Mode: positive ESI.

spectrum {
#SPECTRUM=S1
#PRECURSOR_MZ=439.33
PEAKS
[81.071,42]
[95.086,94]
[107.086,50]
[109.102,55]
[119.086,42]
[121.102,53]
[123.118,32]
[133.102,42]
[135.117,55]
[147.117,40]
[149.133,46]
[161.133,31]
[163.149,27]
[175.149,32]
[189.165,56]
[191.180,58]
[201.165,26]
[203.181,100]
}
By mass alone: 119.086 C9H11+, 109.102 C8H13+, 107.086 C8H11+, 95.086 C7H11+, 81.071 C6H9+. No confident formula. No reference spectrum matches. Retention 421 s.

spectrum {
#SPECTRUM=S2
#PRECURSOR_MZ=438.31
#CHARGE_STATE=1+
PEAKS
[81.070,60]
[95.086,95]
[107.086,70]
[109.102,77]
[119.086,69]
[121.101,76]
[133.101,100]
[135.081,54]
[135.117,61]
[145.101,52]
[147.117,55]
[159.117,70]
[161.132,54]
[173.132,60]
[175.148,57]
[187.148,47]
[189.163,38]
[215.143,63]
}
Best ion formula, uncertain: C29H41O3+. The selected precursor is its M+1 isotope peak. Retention 371 s.

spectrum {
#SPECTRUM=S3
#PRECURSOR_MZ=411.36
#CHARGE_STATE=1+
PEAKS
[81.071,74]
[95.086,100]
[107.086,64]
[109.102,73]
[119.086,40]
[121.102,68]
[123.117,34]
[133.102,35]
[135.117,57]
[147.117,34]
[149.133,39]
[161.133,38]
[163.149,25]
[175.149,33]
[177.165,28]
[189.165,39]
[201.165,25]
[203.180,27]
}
By mass alone: 119.086 C9H11+, 109.102 C8H13+, 107.086 C8H11+, 95.086 C7H11+, 81.071 C6H9+. No confident formula. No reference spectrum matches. Retention 391 s.

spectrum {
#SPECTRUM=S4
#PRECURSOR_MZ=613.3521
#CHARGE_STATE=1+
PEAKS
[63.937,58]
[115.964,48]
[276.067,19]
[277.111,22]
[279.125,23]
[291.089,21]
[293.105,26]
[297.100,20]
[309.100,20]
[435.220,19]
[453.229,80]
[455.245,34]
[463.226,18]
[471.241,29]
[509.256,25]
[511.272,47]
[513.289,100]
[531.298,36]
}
No confident formula. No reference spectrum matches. Retention 407 s.

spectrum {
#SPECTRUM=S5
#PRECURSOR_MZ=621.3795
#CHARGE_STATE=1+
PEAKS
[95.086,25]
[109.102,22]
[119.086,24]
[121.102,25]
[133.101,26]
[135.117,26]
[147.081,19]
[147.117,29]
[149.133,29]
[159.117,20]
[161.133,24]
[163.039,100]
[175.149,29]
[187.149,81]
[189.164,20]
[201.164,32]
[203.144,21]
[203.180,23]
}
By mass alone: 119.086 C9H11+, 109.102 C8H13+, 95.086 C7H11+. No confident formula. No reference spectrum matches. Retention 384 s.

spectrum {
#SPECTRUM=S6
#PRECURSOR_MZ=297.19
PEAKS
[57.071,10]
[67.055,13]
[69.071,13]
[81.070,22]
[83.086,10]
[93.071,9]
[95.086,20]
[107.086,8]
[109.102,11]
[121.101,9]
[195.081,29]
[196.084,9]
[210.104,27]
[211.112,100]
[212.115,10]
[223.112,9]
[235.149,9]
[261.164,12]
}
By mass alone: 109.102 C8H13+, 107.086 C8H11+, 95.086 C7H11+, 93.071 C7H9+, 83.086 C6H11+, 81.070 C6H9+, 69.071 C5H9+, 67.055 C5H7+, 57.071 C4H9+. No confident formula. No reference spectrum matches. Retention 364 s.

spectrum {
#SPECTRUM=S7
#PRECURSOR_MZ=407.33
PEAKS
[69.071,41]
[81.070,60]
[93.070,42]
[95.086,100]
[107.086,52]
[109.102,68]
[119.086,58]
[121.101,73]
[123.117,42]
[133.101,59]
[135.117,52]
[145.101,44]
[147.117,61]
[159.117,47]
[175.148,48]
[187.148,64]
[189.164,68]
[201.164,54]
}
By mass alone: 119.086 C9H11+, 109.102 C8H13+, 107.086 C8H11+, 95.086 C7H11+, 93.070 C7H9+, 81.070 C6H9+, 69.071 C5H9+. No confident formula. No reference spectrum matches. Retention 383 s.

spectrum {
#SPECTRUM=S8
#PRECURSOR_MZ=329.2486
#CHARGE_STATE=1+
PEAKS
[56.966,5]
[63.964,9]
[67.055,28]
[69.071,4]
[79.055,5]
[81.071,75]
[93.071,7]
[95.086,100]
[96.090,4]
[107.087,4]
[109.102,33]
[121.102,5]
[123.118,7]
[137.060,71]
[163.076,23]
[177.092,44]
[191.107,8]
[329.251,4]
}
By mass alone: 109.102 C8H13+, 95.086 C7H11+, 93.071 C7H9+, 81.071 C6H9+, 67.055 C5H7+. No confident formula. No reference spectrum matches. Retention 368 s.

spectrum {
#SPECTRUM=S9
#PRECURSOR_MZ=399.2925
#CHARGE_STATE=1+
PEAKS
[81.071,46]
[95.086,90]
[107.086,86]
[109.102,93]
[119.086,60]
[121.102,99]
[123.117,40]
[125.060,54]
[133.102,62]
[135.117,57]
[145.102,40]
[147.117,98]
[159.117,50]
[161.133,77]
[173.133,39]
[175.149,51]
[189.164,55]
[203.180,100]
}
By mass alone: 119.086 C9H11+, 109.102 C8H13+, 107.086 C8H11+, 95.086 C7H11+, 81.071 C6H9+. No confident formula. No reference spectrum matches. Retention 410 s.

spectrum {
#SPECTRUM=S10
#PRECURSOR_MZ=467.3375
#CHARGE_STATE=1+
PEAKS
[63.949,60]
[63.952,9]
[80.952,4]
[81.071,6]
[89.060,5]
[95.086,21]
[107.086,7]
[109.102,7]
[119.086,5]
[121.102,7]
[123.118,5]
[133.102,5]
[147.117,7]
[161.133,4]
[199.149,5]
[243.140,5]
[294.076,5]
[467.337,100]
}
By mass alone: 119.086 C9H11+, 109.102 C8H13+, 107.086 C8H11+, 95.086 C7H11+, 89.060 C4H9O2+, 81.071 C6H9+. No confident formula. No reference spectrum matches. Retention 418 s.

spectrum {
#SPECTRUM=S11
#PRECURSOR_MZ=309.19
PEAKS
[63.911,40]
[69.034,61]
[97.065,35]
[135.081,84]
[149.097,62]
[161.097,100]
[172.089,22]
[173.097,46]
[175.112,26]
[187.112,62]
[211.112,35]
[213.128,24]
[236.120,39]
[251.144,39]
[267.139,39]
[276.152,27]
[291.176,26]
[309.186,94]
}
By mass alone: 97.065 C6H9O+, 69.034 C4H5O+. No confident formula. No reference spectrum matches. Retention 396 s.

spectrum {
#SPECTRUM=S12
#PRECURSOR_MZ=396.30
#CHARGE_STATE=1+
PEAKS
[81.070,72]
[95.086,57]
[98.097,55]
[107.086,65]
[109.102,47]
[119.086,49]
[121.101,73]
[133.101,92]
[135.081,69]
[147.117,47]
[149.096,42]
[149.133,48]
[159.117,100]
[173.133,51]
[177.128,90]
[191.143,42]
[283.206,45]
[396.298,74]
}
By mass alone: 119.086 C9H11+, 109.102 C8H13+, 107.086 C8H11+, 98.097 C6H12N+, 95.086 C7H11+, 81.070 C6H9+. No confident formula. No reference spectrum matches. Retention 379 s.

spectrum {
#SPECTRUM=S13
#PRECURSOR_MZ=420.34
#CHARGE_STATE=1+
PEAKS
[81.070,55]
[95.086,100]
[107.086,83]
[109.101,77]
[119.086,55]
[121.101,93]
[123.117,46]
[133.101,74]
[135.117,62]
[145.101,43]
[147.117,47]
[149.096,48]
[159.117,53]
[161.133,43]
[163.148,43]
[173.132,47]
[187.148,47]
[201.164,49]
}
By mass alone: 119.086 C9H11+, 109.101 C8H13+, 107.086 C8H11+, 95.086 C7H11+, 81.070 C6H9+. No confident formula. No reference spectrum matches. Retention 405 s.

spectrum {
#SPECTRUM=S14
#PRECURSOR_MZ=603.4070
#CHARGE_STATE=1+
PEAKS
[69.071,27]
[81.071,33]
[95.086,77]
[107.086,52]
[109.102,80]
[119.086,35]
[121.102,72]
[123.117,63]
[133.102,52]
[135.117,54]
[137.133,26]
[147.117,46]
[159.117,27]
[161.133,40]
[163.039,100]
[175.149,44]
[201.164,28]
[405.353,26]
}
By mass alone: 137.133 C10H17+, 119.086 C9H11+, 109.102 C8H13+, 107.086 C8H11+, 95.086 C7H11+, 81.071 C6H9+, 69.071 C5H9+. No confident formula. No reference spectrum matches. Retention 403 s.

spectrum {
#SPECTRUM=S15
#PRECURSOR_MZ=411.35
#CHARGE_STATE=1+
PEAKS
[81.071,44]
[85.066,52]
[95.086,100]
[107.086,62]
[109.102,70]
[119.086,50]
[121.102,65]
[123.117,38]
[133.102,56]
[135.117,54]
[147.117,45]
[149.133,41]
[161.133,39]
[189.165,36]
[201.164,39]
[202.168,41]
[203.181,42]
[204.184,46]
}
By mass alone: 119.086 C9H11+, 109.102 C8H13+, 107.086 C8H11+, 95.086 C7H11+, 85.066 C5H9O+, 81.071 C6H9+. No confident formula. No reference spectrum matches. Retention 414 s.

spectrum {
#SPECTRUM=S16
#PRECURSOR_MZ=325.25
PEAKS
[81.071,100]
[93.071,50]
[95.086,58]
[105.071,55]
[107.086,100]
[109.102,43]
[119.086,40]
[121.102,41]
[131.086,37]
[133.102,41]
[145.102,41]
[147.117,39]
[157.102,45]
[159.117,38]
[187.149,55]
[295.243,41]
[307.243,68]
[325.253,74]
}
By mass alone: 131.086 C10H11+, 119.086 C9H11+, 109.102 C8H13+, 107.086 C8H11+, 105.071 C8H9+, 95.086 C7H11+, 93.071 C7H9+, 81.071 C6H9+. No confident formula. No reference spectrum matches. Retention 367 s.

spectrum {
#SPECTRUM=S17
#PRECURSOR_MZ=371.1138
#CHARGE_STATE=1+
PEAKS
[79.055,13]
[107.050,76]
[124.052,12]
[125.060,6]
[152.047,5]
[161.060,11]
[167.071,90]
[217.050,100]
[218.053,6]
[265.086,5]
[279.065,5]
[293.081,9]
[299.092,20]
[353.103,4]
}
By mass alone: 107.050 C7H7O+, 79.055 C6H7+. No confident formula. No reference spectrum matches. Retention 422 s.

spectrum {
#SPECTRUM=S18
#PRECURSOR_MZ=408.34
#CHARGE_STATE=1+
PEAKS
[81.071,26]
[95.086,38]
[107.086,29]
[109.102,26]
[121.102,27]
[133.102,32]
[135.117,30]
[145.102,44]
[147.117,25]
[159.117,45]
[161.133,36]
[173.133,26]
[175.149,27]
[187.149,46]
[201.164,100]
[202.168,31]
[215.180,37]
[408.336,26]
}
By mass alone: 109.102 C8H13+, 107.086 C8H11+, 95.086 C7H11+, 81.071 C6H9+. No confident formula. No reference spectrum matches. Retention 369 s.

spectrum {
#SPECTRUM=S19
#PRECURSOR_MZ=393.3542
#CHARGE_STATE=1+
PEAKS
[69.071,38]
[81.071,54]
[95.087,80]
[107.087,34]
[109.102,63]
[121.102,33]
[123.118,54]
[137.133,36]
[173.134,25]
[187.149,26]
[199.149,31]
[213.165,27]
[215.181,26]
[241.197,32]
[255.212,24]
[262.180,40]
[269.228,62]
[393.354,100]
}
By mass alone: 137.133 C10H17+, 109.102 C8H13+, 107.087 C8H11+, 95.087 C7H11+, 81.071 C6H9+, 69.071 C5H9+. No confident formula. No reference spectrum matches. Retention 409 s.

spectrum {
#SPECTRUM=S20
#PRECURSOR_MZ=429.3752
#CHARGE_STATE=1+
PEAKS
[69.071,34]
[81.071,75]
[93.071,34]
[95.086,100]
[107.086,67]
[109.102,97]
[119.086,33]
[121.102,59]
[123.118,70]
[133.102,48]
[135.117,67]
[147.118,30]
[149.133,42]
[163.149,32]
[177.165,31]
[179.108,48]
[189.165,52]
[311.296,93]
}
By mass alone: 119.086 C9H11+, 109.102 C8H13+, 107.086 C8H11+, 95.086 C7H11+, 93.071 C7H9+, 81.071 C6H9+, 69.071 C5H9+. No confident formula. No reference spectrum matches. Retention 392 s.

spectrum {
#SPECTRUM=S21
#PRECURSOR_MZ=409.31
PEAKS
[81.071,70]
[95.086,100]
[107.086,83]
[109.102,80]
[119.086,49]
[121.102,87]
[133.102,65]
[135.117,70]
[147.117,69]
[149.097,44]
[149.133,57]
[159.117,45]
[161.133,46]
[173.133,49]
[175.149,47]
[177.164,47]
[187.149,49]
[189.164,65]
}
By mass alone: 119.086 C9H11+, 109.102 C8H13+, 107.086 C8H11+, 95.086 C7H11+, 81.071 C6H9+. No confident formula. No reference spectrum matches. Retention 390 s.

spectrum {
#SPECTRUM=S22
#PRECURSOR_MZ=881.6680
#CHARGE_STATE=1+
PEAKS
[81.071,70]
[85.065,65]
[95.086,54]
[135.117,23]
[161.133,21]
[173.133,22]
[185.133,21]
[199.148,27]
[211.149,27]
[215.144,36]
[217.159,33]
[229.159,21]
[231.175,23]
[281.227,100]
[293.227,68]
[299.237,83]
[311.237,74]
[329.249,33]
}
By mass alone: 95.086 C7H11+, 85.065 C5H9O+, 81.071 C6H9+. No confident formula. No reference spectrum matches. Retention 386 s.

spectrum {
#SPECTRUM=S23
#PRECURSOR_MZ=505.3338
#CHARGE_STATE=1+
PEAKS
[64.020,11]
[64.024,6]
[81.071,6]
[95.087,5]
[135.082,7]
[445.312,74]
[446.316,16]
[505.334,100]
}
By mass alone: 95.087 C7H11+. No confident formula. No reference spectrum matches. Retention 425 s.

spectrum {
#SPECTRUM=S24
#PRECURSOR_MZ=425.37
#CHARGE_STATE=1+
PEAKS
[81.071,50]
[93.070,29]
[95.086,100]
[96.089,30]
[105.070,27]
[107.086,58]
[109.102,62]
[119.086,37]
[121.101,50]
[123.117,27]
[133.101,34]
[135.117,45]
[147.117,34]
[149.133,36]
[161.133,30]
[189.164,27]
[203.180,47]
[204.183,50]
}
By mass alone: 119.086 C9H11+, 109.102 C8H13+, 107.086 C8H11+, 105.070 C8H9+, 95.086 C7H11+, 93.070 C7H9+, 81.071 C6H9+. No confident formula. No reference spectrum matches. Retention 372 s.

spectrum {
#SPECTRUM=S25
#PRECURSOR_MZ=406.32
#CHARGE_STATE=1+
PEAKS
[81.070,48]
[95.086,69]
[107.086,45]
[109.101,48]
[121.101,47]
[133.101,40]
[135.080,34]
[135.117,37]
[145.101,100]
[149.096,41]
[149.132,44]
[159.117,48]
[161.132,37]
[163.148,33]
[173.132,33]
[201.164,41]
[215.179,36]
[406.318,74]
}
By mass alone: 109.101 C8H13+, 107.086 C8H11+, 95.086 C7H11+, 81.070 C6H9+. No confident formula. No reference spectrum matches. Retention 387 s.

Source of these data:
Sample origin: Euphorbiaceae
Acquired on: Q-Exactive Plus
Preparation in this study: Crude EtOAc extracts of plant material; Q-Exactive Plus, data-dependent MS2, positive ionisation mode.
Run details: setting: New Caledonia; material: plant crude extract; extract: ethyl acetate; method: Q-Exactive Plus, ddMS2, positive mode
Data set: New Caledonian Euphorbiaceae part1
Keywords: euphorbiaceae, new-caledonia
Accession: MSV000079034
